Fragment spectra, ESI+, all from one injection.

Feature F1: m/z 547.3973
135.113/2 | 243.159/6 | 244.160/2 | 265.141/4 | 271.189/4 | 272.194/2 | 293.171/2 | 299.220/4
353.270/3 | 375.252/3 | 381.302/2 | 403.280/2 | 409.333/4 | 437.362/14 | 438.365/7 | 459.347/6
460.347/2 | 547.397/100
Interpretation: Best ion formula, uncertain: C31H56NaO6+. RT = 10.8 min.
Peaks: 243.159 C13H23O4+; 265.141 C13H22NaO4+; 271.189 C13H28NaO4+; 299.220 C15H32NaO4+; 353.270 C21H37O4+ (C10H19NaO2 lost); 375.252 C21H36NaO4+ (C10H20O2 lost); 409.333 C25H45O4+ (C6H11NaO2 lost); 547.397 C31H56NaO6+ (precursor)

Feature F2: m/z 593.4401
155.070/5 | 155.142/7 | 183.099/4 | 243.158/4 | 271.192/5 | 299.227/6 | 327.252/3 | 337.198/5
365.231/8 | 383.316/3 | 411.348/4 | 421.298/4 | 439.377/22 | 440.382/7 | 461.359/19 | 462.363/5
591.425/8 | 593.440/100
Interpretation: Best ion formula, uncertain: C33H62NaO7+. RT = 10.8 min.
Peaks: 155.070 C8H11O3+; 155.142 C10H19O+; 183.099 C8H16NaO3+; 271.192 C15H27O4+; 337.198 C17H30NaO5+; 365.231 C19H34NaO5+; 383.316 C23H43O4+; 411.348 C25H47O4+ (C8H15NaO3 lost); 461.359 C27H50NaO4+ (C6H12O3 lost); 593.440 C33H62NaO7+ (precursor)

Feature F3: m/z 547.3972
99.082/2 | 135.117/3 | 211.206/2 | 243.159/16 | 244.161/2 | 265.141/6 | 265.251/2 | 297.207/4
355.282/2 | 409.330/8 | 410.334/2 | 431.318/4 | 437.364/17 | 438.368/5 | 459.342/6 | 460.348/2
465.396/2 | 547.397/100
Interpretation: Best ion formula, uncertain: C31H56NaO6+. RT = 10.9 min.
Peaks: 135.117 C10H15+; 211.206 C14H27O+; 243.159 C13H23O4+; 265.141 C13H22NaO4+; 265.251 C16H34NaO+; 297.207 C17H29O4+; 355.282 C19H40NaO4+ (C12H16O2 lost); 437.364 C27H49O4+ (C4H7NaO2 lost); 465.396 C29H53O4+ (C2H3NaO2 lost); 547.397 C31H56NaO6+ (precursor)

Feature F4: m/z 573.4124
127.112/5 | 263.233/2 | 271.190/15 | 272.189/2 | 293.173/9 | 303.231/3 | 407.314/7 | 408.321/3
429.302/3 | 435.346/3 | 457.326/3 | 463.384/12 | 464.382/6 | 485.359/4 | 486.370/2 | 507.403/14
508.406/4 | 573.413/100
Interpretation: Best ion formula, uncertain: C33H58NaO6+. RT = 10.9 min.
Peaks: 127.112 C8H15O+; 271.190 C15H27O4+; 293.173 C15H26NaO4+; 303.231 C20H31O2+; 485.359 C29H50NaO4+ (C4H8O2 lost); 507.403 C29H56NaO5+ (C4H2O lost); 573.413 C33H58NaO6+ (precursor)

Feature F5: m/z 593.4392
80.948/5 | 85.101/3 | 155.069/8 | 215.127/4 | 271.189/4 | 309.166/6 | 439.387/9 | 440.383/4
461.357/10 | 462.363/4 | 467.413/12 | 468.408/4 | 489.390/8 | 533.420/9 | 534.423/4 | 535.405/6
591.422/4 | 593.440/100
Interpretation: Best ion formula, uncertain: C33H62NaO7+. A better scan would help confirm this. RT = 10.9 min

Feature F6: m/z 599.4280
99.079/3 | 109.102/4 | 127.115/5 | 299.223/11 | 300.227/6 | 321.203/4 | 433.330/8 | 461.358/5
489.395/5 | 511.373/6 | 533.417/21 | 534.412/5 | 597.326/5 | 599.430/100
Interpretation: Composition C35H60NaO6+; not identified further. A better scan would help confirm this. RT = 10.9 min

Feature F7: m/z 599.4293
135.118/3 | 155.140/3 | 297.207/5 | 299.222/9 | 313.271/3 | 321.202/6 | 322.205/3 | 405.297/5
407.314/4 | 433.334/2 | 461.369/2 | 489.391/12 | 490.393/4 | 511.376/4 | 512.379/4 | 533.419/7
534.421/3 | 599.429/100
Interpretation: Best ion formula, uncertain: C35H60NaO6+. RT = 11.0 min.
Peaks: 297.207 C17H29O4+; 299.222 C17H31O4+; 405.297 C23H42NaO4+ (C12H18O2 lost); 407.314 C23H44NaO4+ (C12H16O2 lost); 489.391 C29H54NaO4+ (C6H6O2 lost); 511.376 C31H52NaO4+ (C4H8O2 lost); 599.429 C35H60NaO6+ (precursor)

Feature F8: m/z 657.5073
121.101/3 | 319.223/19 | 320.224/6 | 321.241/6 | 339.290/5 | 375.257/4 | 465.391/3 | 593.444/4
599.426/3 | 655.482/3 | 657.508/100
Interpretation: Best ion formula, uncertain: C39H70NaO6+. A better scan would help confirm this. RT = 11.0 min

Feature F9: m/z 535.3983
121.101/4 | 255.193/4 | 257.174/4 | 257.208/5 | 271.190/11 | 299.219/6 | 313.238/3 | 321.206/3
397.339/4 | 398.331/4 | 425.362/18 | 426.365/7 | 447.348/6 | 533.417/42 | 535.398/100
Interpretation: Composition C30H56NaO6+; not identified further. A better scan would help confirm this. RT = 11.0 min

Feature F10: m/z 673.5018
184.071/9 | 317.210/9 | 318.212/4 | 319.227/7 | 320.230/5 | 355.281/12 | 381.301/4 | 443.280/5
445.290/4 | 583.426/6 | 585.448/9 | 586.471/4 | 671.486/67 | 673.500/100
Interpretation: Best ion formula, uncertain: C39H70NaO7+. A better scan would help confirm this. RT = 11.0 min

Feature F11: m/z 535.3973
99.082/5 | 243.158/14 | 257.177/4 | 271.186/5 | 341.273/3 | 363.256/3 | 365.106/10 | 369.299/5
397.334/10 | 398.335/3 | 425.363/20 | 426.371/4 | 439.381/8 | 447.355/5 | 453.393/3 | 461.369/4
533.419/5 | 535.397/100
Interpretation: Best ion formula, uncertain: C30H56NaO6+. RT = 11.0 min

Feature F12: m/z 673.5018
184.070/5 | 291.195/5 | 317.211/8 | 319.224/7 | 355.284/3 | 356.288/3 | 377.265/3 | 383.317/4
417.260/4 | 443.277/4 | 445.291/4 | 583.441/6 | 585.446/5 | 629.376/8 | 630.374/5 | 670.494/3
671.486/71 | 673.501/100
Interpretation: Best ion formula, uncertain: C39H70NaO7+. A better scan would help confirm this. RT = 11.0 min

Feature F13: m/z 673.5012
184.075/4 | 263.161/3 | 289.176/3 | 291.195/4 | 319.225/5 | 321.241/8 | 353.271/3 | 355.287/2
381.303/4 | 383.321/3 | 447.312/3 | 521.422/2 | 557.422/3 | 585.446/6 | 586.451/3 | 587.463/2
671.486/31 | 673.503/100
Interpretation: Best ion formula, uncertain: C39H70NaO7+. A better scan would help confirm this. RT = 11.1 min

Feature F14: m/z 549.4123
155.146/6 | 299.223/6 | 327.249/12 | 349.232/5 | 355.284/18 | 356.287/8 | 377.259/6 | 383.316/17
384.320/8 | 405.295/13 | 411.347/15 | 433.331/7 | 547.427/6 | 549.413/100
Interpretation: Composition C31H58NaO6+; not identified further. A better scan would help confirm this. RT = 11.1 min

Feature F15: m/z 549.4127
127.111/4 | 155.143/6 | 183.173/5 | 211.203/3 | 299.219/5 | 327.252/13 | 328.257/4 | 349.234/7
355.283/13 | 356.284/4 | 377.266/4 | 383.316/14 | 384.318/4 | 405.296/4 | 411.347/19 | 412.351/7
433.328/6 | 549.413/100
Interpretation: Best ion formula, uncertain: C31H58NaO6+. RT = 11.1 min.
Peaks: 127.111 C8H15O+; 155.143 C10H19O+; 299.219 C15H32NaO4+; 349.234 C19H34NaO4+; 355.283 C19H40NaO4+ (C12H18O2 lost); 377.266 C21H38NaO4+ (C10H20O2 lost); 383.316 C23H43O4+ (C8H15NaO2 lost); 411.347 C25H47O4+ (C6H11NaO2 lost); 433.328 C25H46NaO4+ (C6H12O2 lost); 549.413 C31H58NaO6+ (precursor)

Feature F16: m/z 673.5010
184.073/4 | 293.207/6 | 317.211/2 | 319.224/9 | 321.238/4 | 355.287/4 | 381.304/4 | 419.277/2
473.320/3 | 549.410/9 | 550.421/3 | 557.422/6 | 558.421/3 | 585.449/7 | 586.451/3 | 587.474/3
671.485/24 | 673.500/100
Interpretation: Best ion formula, uncertain: C39H70NaO7+. A better scan would help confirm this. RT = 11.1 min

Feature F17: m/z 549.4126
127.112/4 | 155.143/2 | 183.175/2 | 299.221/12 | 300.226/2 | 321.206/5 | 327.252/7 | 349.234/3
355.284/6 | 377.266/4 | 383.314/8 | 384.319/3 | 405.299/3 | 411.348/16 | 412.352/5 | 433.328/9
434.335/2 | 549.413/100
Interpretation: Best ion formula, uncertain: C31H58NaO6+. RT = 11.2 min.
Peaks: 127.112 C8H15O+; 155.143 C10H19O+; 183.175 C12H23O+; 299.221 C17H31O4+; 327.252 C19H35O4+; 349.234 C19H34NaO4+; 355.284 C21H39O4+ (C10H19NaO2 lost); 377.266 C21H38NaO4+ (C10H20O2 lost); 383.314 C21H44NaO4+ (C10H14O2 lost); 405.299 C23H42NaO4+ (C8H16O2 lost); 411.348 C25H47O4+ (C6H11NaO2 lost); 433.328 C25H46NaO4+ (C6H12O2 lost); 549.413 C31H58NaO6+ (precursor)

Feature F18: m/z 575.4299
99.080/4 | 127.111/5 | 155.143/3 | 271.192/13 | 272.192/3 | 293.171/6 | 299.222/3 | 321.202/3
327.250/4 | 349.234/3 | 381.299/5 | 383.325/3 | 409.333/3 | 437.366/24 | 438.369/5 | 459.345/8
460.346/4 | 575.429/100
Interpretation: Composition C33H60NaO6+; not identified further. A better scan would help confirm this. RT = 11.2 min

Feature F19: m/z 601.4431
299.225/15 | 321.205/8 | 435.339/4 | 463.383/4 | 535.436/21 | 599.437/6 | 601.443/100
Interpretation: Composition C35H62NaO6+; not identified further. A better scan would help confirm this. RT = 11.3 min

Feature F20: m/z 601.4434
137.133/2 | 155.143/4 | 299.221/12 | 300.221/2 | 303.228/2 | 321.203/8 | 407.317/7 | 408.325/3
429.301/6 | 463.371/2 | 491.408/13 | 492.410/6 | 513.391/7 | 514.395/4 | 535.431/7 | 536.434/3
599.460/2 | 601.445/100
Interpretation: Best ion formula, uncertain: C35H62NaO6+. RT = 11.3 min.
Peaks: 137.133 C10H17+; 155.143 C10H19O+; 299.221 C15H32NaO4+; 321.203 C17H30NaO4+; 407.317 C25H43O4+ (C10H19NaO2 lost); 408.325 C25H44O4+•; 513.391 C31H54NaO4+ (C4H8O2 lost); 601.445 C35H62NaO6+ (precursor)

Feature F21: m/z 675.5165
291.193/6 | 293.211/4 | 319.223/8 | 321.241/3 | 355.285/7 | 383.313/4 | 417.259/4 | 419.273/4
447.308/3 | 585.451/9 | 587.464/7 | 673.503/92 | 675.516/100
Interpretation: Best ion formula, uncertain: C39H72NaO7+. A better scan would help confirm this. RT = 11.3 min

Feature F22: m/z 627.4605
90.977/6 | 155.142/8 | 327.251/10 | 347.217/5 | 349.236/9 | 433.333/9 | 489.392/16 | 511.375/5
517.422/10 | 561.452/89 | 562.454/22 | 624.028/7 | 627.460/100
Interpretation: Ion C37H64NaO6+, likely [M+Na]+ of C37H64O6; structure open. Likely class: Glycerolipids. A better scan would help confirm this. Estimated probability 0.87. RT = 11.4 min.
Peaks: 155.142 C10H19O+; 327.251 C17H36NaO4+; 349.236 C19H34NaO4+; 433.333 C27H45O4+ (C10H19NaO2 lost); 489.392 C29H54NaO4+ (C8H10O2 lost); 511.375 C31H52NaO4+ (C6H12O2 lost); 517.422 C31H58NaO4+ (C6H6O2 lost); 627.460 C37H64NaO6+ (precursor)

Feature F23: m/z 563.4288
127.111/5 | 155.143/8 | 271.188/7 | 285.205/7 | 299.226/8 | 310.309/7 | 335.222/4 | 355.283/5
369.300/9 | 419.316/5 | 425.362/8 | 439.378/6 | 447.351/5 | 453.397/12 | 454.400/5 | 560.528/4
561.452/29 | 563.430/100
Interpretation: Best ion formula, uncertain: C32H60NaO6+. RT = 11.4 min

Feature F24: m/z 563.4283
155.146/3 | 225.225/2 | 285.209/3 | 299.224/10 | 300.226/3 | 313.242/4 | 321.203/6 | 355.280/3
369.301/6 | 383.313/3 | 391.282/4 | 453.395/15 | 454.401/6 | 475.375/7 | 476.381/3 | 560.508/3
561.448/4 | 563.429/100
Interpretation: Best ion formula, uncertain: C32H60NaO6+. RT = 11.5 min.
Peaks: 321.203 C17H30NaO4+; 369.301 C22H41O4+ (C10H19NaO2 lost); 383.313 C21H44NaO4+ (C11H16O2 lost); 391.282 C22H40NaO4+ (C10H20O2 lost); 453.395 C28H53O4+ (C4H7NaO2 lost); 475.375 C28H52NaO4+ (C4H8O2 lost); 563.429 C32H60NaO6+ (precursor)

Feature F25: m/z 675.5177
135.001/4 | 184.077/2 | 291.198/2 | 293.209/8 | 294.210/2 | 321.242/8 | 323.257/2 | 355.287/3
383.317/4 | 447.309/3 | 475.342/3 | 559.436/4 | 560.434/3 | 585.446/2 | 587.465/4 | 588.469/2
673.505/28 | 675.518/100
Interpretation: Best ion formula, uncertain: C39H72NaO7+. A better scan would help confirm this. RT = 11.5 min

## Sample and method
Sample origin: Bos taurus (cow) with fermenting bacteria
MS platform: maXis
Preparation in this study: Ethanol-water extraction (FoodOmics protocol); C18 reverse-phase UHPLC, Bruker maXis Impact HD, ESI positive, MS and MS/MS; sulfadimethoxine internal standard.
This injection: brand: homemade (Horizon milk + Voskos yogurt); extract: ethanol-water (19:1); method: C18 reverse phase, positive ESI, maXis Impact; material: milk with yogurt culture
Study: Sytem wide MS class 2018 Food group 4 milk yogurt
